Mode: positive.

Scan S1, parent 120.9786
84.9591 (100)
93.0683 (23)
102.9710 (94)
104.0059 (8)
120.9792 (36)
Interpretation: Likely inorganic or metal-containing ion. A better scan would help confirm this. Retention 5.2 min.

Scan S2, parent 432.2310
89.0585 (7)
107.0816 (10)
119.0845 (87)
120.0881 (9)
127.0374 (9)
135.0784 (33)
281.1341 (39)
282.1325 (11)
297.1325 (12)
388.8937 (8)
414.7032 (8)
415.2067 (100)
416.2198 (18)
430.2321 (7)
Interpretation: Losses from the precursor: NH3 to 415.2067. By mass alone: 89.0585 C4H9O2+. Formula candidates: C19H34N3O8+ (score 0.27, explains 79%). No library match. Retention 5.2 min.

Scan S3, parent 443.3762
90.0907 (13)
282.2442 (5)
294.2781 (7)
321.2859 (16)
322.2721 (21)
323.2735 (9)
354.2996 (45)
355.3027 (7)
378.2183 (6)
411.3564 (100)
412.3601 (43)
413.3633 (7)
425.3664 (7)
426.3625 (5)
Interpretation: By mass alone: 90.0907 C4H12NO+. Formula candidates: C27H47N4O+ (score 0.15, explains 72%). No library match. Retention 5.5 min.

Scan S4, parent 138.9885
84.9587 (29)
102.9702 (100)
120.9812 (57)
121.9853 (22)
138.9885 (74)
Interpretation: Likely inorganic or metal-containing ion. Retention 5.6 min.

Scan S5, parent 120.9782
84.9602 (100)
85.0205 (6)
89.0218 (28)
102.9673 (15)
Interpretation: Likely inorganic or metal-containing ion. A better scan would help confirm this. Retention 5.7 min.

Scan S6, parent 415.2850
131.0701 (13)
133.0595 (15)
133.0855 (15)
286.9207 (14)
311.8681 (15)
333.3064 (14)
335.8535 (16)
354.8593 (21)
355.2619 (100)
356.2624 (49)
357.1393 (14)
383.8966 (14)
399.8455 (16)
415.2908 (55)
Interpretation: Losses from the precursor: C2H4O2 to 355.2619. No confident formula. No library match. Retention 5.7 min.

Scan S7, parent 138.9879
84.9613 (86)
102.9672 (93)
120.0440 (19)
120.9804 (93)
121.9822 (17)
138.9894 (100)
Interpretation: Tentative composition C3H7O2S2+. A better scan would help confirm this. Retention 5.7 min.

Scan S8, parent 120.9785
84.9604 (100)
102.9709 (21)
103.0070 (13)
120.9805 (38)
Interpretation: Likely inorganic or metal-containing ion. A better scan would help confirm this. Retention 5.8 min.

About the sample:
Organism or sample type: Homo sapiens
MS platform: maXis
Study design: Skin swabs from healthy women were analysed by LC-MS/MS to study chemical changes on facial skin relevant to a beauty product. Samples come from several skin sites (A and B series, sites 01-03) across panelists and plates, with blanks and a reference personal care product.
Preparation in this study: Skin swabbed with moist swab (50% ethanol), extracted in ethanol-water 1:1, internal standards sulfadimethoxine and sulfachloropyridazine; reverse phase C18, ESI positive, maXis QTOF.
This injection: method: C18 reverse phase, ESI positive, maXis; extract: ethanol-water 1:1; material: facial skin swab; clinical group: healthy
Title: Shiseido skin samples
Tags: skin, beauty products
